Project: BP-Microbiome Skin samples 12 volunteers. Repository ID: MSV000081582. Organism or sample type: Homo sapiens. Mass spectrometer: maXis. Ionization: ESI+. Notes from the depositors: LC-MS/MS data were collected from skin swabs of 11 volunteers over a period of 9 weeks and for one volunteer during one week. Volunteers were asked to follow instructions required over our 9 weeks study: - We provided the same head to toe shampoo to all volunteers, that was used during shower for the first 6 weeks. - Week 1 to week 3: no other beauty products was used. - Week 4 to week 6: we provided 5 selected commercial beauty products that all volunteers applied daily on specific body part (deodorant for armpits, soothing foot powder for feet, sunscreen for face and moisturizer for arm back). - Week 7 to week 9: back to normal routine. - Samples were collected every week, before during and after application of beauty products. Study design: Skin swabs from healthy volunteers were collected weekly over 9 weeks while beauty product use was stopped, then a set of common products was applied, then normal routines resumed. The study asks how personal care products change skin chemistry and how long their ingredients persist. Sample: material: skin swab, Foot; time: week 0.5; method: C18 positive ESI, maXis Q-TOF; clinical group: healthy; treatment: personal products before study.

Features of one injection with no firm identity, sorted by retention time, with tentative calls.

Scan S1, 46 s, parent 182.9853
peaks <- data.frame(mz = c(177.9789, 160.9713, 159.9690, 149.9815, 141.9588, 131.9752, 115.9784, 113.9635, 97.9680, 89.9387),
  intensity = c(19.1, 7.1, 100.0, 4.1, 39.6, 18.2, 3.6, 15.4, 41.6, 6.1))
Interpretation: Likely inorganic or metal-containing ion.

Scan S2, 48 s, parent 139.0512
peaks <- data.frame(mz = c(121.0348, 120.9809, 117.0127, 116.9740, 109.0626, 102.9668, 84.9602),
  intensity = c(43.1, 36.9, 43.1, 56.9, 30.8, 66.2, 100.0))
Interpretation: Composition C6H7N2O2+; not identified further. This scan alone may not settle the call. Some main peaks are unassigned, so the spectrum may be mixed.

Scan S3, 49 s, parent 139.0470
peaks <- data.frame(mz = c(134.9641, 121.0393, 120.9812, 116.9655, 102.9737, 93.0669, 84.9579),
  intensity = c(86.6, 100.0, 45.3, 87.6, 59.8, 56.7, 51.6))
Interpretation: Likely inorganic or metal-containing ion. This scan alone may not settle the call.

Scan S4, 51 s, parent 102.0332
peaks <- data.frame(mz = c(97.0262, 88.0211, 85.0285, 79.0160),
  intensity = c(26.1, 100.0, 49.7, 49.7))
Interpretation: Best ion formula, uncertain: C7H4N+. Possibly formed in the source. Some main peaks are unassigned, so the spectrum may be mixed.

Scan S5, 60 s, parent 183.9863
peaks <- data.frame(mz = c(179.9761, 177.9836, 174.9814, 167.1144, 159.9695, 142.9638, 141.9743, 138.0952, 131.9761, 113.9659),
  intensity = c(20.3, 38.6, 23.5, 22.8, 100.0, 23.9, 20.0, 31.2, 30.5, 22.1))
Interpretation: Likely inorganic or metal-containing ion. This scan alone may not settle the call.

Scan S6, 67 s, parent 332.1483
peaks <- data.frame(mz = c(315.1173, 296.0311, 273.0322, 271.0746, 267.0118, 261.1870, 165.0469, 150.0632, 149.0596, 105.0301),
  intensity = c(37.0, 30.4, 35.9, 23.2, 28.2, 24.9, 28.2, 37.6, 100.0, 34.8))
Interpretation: Best ion formula, uncertain: C18H22NO5+. This scan alone may not settle the call. Some main peaks are unassigned, so the spectrum may be mixed.

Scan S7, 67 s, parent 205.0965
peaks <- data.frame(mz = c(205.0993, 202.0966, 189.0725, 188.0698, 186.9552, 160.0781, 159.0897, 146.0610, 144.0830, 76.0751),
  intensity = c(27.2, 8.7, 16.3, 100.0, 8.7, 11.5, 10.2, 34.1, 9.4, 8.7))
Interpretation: [M+H]+ of C11H12N2O2, probably Tryptophan, NC(Cc1c[nH]c2ccccc12)C(=O)O. Likely class: Indoles and derivatives. This scan alone may not settle the call.
Possible structures for C11H12N2O2 [M+H]+ (probability): Tryptophan, NC(Cc1c[nH]c2ccccc12)C(=O)O: 87% | not listed: 13%

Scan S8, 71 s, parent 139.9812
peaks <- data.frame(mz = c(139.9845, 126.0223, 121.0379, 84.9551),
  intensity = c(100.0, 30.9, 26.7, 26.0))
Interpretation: Likely inorganic or metal-containing ion. This scan alone may not settle the call.
